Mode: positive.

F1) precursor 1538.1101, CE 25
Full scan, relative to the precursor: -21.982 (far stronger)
86.0967|12 [C5H12N+]
146.9814|15 [C2H5NaO4P+]
184.0728|100
185.0764|7
198.0885|5
575.5025|6
597.4839|25
721.4721|19
758.5671|3
772.5829|2
780.5503|43
790.5734|2
817.5917|2
1538.1262|5 [C84H160N2NaO16P2+ (precursor)]
Result: [2M+Na]+ of PC 34:2, C42H80NO8P. This ion alone may not settle the call. RT 9.7 min.

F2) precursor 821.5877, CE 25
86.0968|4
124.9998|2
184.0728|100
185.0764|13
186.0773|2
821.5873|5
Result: Tentative composition C47H83NO8P+. RT 9.7 min.

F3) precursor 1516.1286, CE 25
86.0967|4
104.1071|1
124.9997|1
184.0727|100 [C5H15NO4P+]
198.0884|2
758.5669|21
1516.1285|3 [C84H161N2O16P2+ (precursor)]
Result: Likely the lipid PC 34:2 (C42H80NO8P, [2M+H]+). This ion alone may not settle the call. RT 9.7 min.

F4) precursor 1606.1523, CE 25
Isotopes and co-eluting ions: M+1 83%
86.0967|4 [C5H12N+]
104.1071|1
124.9997|2
184.0727|100
185.0762|1
198.0885|2
550.3273|1
790.5721|10
816.5878|11
1606.1538|2 [C92H164N2NaO14P2+ (precursor)]
Result: Likely the lipid PC O-38:6 (C46H82NO7P, [2M+Na]+). This ion alone may not settle the call. RT 9.7 min.

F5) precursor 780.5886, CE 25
81.0702|2
86.0967|19 [C5H12N+]
95.0858|1
104.1069|1
109.1010|1
124.9998|1
146.9813|54
184.0728|100 [C5H15NO4P+]
185.0760|1
465.2377|1
575.5018|18 [C37H67O4+]
597.4836|62 [C32H70O7P+ loss of C13H13N]
721.4757|36
Result: Tentative composition C45H83NO7P+. The spectrum may be mixed. RT 9.7 min.

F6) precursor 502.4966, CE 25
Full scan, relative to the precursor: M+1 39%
86.0967|1
256.2629|2
264.2677|100 [C18H34N+]
502.4970|14 [C34H64NO+ (precursor)]
Result: Tentative composition C34H64NO+. RT 9.7 min.

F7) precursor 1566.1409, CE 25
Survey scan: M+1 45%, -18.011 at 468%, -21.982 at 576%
86.0967|5 [C5H12N+]
104.1071|1
124.9997|1
146.9814|2
184.0727|100
198.0884|2
549.4867|1
758.5671|8
781.5541|1
782.5642|2
784.5822|2
807.5690|1
808.5818|8
1566.1433|3 [C86H164N2NaO16P2+ (precursor)]
Result: Tentative composition C86H164N2NaO16P2+. RT 9.7 min.

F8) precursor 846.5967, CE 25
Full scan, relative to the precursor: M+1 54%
86.0967|4
124.9997|2
184.0728|100 [C5H15NO4P+]
846.5992|5 [C49H85NO8P+ (precursor)]
Result: Likely formula C49H84NO8P ([M+H]+, ion C49H85NO8P+). Class: Glycerophospholipids. RT 9.7 min.

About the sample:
Organism: Homo sapiens
MS platform: ABI Sciex 6600 TripleTOF
Material: Cultured cells
Genotype: circLARP2 knockout
Strain: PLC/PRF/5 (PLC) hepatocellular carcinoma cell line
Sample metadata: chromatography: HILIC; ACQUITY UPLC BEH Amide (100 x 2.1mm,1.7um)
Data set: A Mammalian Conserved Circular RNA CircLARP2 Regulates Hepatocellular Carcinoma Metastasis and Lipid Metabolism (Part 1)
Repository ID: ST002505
